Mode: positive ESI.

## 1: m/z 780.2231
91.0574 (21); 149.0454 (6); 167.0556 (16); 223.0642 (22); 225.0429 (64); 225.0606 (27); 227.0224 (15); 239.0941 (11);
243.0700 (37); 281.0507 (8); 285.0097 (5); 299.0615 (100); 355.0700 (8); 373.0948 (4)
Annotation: Likely siloxane background ion. Estimated probability 0.95. tR 771 s.

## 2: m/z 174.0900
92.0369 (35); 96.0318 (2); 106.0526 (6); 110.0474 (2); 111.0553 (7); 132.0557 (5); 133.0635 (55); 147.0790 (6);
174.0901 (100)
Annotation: Losses from the precursor: HCN to 147.0790. Low-mass fragments fit 132.0557 C7H6N3+. No formula scored well. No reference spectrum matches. tR 772 s.

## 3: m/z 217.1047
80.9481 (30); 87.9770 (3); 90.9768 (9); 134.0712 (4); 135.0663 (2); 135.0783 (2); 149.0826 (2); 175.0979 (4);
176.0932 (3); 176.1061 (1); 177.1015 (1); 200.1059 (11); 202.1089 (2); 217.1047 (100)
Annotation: Low-mass fragments fit 149.0826 C7H9N4+, 135.0663 C6H7N4+, 134.0712 C7H8N3+. No formula scored well. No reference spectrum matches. tR 775 s.

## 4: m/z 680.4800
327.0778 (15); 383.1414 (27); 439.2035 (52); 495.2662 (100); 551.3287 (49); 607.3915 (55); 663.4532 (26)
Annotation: [M+NH4]+ of C42H63O4P, probably Tris(2,4-di-tert-butylphenyl)phosphate, CC(C)(C)c1ccc(OP(=O)(Oc2ccc(C(C)(C)C)cc2C(C)(C)C)Oc2ccc(C(C)(C)C)cc2C(C)(C)C)c(C(C)(C)C)c1. Class: Organic phosphoric acids and derivatives. Estimated probability 0.84. tR 779 s.
Ranked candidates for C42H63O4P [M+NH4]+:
Tris(2,4-di-tert-butylphenyl)phosphate, CC(C)(C)c1ccc(OP(=O)(Oc2ccc(C(C)(C)C)cc2C(C)(C)C)Oc2ccc(C(C)(C)C)cc2C(C)(C)C)c(C(C)(C)C)c1, p=84%
none of these, p=16%
Peak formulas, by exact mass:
663.4532 = C42H64O4P+ (NH3 lost)
607.3915 = C38H56O4P+ (C4H11N lost)
551.3287 = C34H48O4P+ (C8H19N lost)
495.2662 = C30H40O4P+ (C12H27N lost)
439.2035 = C26H32O4P+
383.1414 = C22H24O4P+
327.0778 = C18H16O4P+

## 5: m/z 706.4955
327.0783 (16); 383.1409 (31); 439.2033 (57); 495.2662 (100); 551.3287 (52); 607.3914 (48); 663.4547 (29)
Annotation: Candidate ion formulas, none certain: C44H69NO4P+ (91% of fragment height). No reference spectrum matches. tR 780 s.

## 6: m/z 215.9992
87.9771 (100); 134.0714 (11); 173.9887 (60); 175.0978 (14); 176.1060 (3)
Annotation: Likely inorganic or metal-containing ion. This scan alone may not settle the call. Estimated probability 0.78. tR 781 s.

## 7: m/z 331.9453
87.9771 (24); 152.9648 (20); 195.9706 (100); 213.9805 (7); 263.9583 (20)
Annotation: Likely inorganic or metal-containing ion. Estimated probability 0.80. tR 783 s.

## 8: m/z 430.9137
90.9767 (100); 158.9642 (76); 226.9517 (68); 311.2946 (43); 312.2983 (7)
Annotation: Reads as salt cluster ion (C6H6O12Na7+). Estimated probability 0.84. tR 784 s.

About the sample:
Source given for the study: environmental samples
Acquired on: Q Exactive
Preparation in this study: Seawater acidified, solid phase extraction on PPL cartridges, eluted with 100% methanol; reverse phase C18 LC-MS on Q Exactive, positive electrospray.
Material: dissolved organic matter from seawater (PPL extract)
Extract: solid phase extraction (PPL), methanol
Method: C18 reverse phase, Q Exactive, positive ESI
Study: Lab ETNP 2017 and 2018
Tags: DOM, marine metabolomes
